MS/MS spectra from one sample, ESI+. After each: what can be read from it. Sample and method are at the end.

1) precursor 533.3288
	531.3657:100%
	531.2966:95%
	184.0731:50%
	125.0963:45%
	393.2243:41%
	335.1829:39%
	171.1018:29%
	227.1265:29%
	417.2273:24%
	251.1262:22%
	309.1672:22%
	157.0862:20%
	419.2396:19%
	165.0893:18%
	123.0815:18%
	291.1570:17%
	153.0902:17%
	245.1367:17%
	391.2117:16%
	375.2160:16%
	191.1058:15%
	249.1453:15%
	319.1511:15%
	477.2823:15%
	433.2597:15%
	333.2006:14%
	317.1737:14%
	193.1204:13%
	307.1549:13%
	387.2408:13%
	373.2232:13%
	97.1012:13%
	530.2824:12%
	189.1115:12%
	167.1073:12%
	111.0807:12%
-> Fragments with one fitting formula: 97.1012 C7H13+. Observed at 6.0 min.

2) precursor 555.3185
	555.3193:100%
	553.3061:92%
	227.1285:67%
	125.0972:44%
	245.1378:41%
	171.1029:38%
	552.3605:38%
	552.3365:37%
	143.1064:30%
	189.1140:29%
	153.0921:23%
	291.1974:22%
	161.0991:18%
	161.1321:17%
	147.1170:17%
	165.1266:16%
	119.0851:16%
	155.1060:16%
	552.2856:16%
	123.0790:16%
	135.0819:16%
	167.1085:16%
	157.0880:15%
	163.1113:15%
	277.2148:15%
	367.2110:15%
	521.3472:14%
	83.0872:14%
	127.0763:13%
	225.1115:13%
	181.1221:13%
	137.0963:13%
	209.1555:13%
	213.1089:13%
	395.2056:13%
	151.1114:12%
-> Tentative formulas, best first: C29H47O10+ (score 0.17, explains 81%). Fragments with one fitting formula: 83.0872 C6H11+. Observed at 6.0 min.

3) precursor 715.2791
	177.0549:100% C10H9O3+
	145.0290:21% C9H5O2+
	137.0602:17% C8H9O2+
	178.0582:9%
	203.1068:6% C13H15O2+
	713.4131:6%
	247.0609:6% C13H11O5+
	227.1266:4% C12H19O4+
	327.1604:4% C20H23O4+
	189.0922:3%
	151.0756:3%
	163.0757:3%
	712.4368:3%
-> Ion C40H43O12+, likely [M+H]+ of C40H42O12; structure open. Class: Dibenzylbutane lignans. Observed at 6.4 min.
Candidates for C40H42O12 [M+H]+, with the chance of each: COc1cc(C=CC(=O)OCC(Cc2ccc(O)c(OC)c2)C(COC(=O)C=Cc2ccc(O)c(OC)c2)Cc2ccc(O)c(OC)c2)ccc1O (0.30); COc1ccc(C=CC(=O)OCC(Cc2ccc(O)c(OC)c2)C(COC(=O)C=Cc2ccc(O)c(OC)c2)Cc2ccc(O)c(OC)c2)cc1O (0.05); COc1ccc(CC(COC(=O)C=Cc2ccc(O)c(OC)c2)C(COC(=O)C=Cc2ccc(O)c(OC)c2)Cc2ccc(O)c(OC)c2)cc1O (in silico) (0.03); none of these (0.62)

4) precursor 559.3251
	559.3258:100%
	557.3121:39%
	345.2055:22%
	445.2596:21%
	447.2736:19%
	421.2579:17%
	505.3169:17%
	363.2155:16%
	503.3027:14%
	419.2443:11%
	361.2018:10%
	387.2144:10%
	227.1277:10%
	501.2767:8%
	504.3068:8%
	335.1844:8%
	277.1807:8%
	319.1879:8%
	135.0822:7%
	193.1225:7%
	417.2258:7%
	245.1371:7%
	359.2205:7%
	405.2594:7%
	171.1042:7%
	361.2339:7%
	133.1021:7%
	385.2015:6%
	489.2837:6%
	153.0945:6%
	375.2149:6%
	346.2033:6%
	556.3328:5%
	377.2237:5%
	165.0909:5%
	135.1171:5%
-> Tentative formulas, best first: C32H47O8+ (score 0.17, explains 96%). Observed at 6.5 min.

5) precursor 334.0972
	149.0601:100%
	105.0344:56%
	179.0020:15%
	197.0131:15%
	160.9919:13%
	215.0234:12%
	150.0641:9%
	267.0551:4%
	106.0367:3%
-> Unassigned. Observed at 6.6 min.

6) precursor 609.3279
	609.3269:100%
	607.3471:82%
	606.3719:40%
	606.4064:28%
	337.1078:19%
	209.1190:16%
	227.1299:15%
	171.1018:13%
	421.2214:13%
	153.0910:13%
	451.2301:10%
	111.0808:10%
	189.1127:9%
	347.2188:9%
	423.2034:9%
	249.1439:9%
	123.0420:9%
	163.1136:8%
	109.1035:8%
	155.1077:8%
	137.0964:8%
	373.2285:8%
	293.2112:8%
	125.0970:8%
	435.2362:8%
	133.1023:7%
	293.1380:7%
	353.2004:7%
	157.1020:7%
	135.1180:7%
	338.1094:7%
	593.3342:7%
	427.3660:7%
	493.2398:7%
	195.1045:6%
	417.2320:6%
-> Fragments with one fitting formula: 157.1020 C12H13+, 135.1180 C10H15+. Observed at 6.7 min.

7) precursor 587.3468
	227.1292:100% C12H19O4+
	585.3694:47%
	125.0960:44% C8H13O+
	585.3471:43%
	399.2393:43% C21H35O7+
	171.1027:39% C9H15O3+
	401.2307:32%
	397.2255:29% C21H33O7+
	189.1151:27%
	415.2350:18% C21H35O8+
	569.3347:18% C30H49O10+ (loss of H2O)
	97.1021:16% C7H13+
	584.3188:15%
	153.0921:13% C9H13O2+
	155.1077:13% C9H15O2+
	137.0977:12% C9H13O+
	245.1390:11% C12H21O5+
	417.2206:11%
	400.2447:11%
	228.1280:11%
	381.2271:10% C21H33O6+
	143.1063:9% C8H15O2+
	138.0924:9%
	363.2139:9% C21H31O5+
	265.1452:9% C15H21O4+
	229.1438:8% C12H21O4+
	231.1400:8% C15H19O2+
	398.2317:8%
	293.2052:8%
	135.0811:7% C9H11O+
	275.1248:7%
	147.0820:7% C10H11O+
	571.3519:7%
	570.3427:7%
	191.1060:6% C12H15O2+
	167.1093:6%
-> Best ion formula, uncertain: C30H51O11+. Observed at 6.8 min.

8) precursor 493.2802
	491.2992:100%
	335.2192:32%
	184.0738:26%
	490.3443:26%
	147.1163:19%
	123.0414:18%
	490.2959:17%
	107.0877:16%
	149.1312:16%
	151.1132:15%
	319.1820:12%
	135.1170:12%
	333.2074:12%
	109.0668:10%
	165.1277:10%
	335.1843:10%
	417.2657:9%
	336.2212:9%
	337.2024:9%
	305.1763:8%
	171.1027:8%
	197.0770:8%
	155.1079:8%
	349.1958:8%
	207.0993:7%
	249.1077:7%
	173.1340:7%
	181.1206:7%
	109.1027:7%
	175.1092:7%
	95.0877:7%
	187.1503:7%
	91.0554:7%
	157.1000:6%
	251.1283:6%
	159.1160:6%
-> Fragments with one fitting formula: 109.1027 C8H13+, 109.0668 C7H9O+. Observed at 7.1 min.

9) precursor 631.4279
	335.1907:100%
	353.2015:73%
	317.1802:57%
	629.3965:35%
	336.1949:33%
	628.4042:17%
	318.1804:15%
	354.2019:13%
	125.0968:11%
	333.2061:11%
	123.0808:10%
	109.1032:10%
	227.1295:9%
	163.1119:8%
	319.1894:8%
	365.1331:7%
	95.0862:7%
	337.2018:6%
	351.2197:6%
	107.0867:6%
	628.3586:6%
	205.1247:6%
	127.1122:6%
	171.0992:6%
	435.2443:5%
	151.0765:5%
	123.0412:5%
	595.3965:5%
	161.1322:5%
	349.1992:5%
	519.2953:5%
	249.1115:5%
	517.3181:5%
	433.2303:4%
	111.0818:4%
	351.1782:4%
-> Fragments with one fitting formula: 109.1032 C8H13+, 107.0867 C8H11+, 95.0862 C7H11+. Observed at 7.2 min.

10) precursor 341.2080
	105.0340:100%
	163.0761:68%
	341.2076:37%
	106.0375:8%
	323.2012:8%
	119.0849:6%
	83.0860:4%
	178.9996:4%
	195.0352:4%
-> Tentative formulas, best first: C17H29N2O5+ (score 0.68, explains 85%). The first would be C17H28N2O5 as [M+H]+. Under C17H29N2O5+: main product ions: 163.0761 C10H11O2+, 119.0849 C9H11+, 105.0340 C7H5O+, 83.0860 C6H11+. Observed at 7.2 min.

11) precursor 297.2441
	183.1396:100% C11H19O2+
	95.0855:26% C7H11+
	169.1590:21% C11H21O+
	81.0706:19% C6H9+
	109.1014:17% C8H13+
	169.1222:14% C10H17O2+
	251.2341:10%
	105.0706:9% C8H9+
	184.1411:8%
	135.1212:7%
	93.0699:7% C7H9+
	107.0860:7% C8H11+
	121.1041:6%
	91.0556:5% C7H7+
	209.0496:5%
	139.1118:5% C9H15O+
	123.1172:5% C9H15+
	279.2357:5%
	147.1174:5% C11H15+
	151.1466:5% C11H19+
	113.0583:5% C6H9O2+
	71.0873:4% C5H11+
	233.2281:4% C17H29+ (loss of CH2O2 + H2O)
	149.1322:4% C11H17+
	67.0569:4%
	112.9923:4%
	245.0730:4%
	219.2115:4%
-> Best ion formula, uncertain: C18H33O3+. Observed at 7.6 min.

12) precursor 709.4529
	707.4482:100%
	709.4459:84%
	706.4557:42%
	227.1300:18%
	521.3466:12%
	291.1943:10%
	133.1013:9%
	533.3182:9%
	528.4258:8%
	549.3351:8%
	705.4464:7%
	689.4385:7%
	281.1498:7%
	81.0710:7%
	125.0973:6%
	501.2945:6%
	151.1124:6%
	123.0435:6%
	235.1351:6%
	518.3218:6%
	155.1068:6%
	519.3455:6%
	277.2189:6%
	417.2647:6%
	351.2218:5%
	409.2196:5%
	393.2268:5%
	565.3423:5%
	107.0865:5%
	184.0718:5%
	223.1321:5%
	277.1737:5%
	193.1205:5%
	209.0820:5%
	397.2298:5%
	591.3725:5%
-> Fragments with one fitting formula: 107.0865 C8H11+, 81.0710 C6H9+. Observed at 8.2 min.

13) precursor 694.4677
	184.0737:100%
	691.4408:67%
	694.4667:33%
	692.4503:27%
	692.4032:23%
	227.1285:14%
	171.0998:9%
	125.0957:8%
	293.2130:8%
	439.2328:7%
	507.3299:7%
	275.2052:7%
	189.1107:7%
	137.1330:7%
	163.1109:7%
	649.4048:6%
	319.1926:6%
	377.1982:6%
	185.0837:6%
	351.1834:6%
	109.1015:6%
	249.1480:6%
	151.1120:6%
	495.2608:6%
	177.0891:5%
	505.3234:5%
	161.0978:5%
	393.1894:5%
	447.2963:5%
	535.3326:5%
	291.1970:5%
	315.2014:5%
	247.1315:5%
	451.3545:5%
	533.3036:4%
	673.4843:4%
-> A weak lead: PS 29:0, C35H68NO10P, [M+H]+. Observed at 8.3 min.

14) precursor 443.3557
	443.3551:100% C29H47O3+ (precursor)
	319.2249:13% C20H31O3+
	107.0860:8% C8H11+
	408.3352:8%
	285.1857:8% C19H25O2+
	161.1364:6%
	267.1742:6%
	441.3121:6%
	425.3438:5% C29H45O2+ (loss of H2O)
	123.1188:5% C9H15+
	133.1011:5% C10H13+
	122.1100:5%
	227.0964:4%
	189.1673:4%
	295.2021:4%
	365.3255:4%
	95.0867:4% C7H11+
	268.1769:4%
	273.2588:4% C20H33+
	109.0664:4% C7H9O+
	153.0881:4%
	225.1644:4% C17H21+
-> Best ion formula, uncertain: C29H47O3+. A better scan would help confirm this. Observed at 8.5 min.

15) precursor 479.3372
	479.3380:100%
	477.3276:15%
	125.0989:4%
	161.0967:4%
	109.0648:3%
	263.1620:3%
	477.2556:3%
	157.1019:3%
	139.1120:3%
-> Best ion formula, uncertain: C26H48NaO6+. A better scan would help confirm this. Observed at 8.7 min.

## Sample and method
Organism or sample type: Homo sapiens
Mass spectrometer: maXis
Preparation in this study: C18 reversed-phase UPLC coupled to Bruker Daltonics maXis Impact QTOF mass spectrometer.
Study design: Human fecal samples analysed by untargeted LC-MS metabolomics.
Sample: method: C18 reversed-phase UPLC, Bruker maXis Impact QTOF; material: feces
Data set: ONR - Human- QTOF
